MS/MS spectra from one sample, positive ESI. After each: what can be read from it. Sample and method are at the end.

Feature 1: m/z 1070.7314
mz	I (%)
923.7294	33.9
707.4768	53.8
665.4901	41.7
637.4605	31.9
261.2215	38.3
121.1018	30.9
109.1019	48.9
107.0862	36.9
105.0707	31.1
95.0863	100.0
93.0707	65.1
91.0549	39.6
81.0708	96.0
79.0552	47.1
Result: Fragments with one fitting formula: 109.1019 C8H13+, 107.0862 C8H11+, 105.0707 C8H9+, 95.0863 C7H11+, 93.0707 C7H9+, 91.0549 C7H7+, 81.0708 C6H9+, 79.0552 C6H7+. It comes off at 848 s.

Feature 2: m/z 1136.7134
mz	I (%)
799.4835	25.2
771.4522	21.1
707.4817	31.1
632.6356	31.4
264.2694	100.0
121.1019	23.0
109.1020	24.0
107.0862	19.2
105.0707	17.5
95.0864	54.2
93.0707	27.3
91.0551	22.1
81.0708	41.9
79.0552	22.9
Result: Fragments with one fitting formula: 121.1019 C9H13+, 109.1020 C8H13+, 107.0862 C8H11+, 95.0864 C7H11+, 93.0707 C7H9+, 91.0551 C7H7+, 81.0708 C6H9+, 79.0552 C6H7+. It comes off at 848 s.

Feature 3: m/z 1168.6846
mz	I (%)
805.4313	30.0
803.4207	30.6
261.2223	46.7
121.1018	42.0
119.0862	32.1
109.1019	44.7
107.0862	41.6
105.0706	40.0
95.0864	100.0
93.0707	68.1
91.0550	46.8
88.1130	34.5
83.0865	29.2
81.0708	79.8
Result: Fragments with one fitting formula: 121.1018 C9H13+, 109.1019 C8H13+, 107.0862 C8H11+, 105.0706 C8H9+, 95.0864 C7H11+, 93.0707 C7H9+, 91.0550 C7H7+, 81.0708 C6H9+. It comes off at 848 s.

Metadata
Organism or sample type: Homo sapiens
MS platform: Q-Exactive
Preparation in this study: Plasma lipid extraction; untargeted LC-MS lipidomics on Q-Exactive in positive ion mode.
Material: plasma
Method: positive mode LC-MS, Q-Exactive
Clinical group: early-stage lung cancer
Dataset: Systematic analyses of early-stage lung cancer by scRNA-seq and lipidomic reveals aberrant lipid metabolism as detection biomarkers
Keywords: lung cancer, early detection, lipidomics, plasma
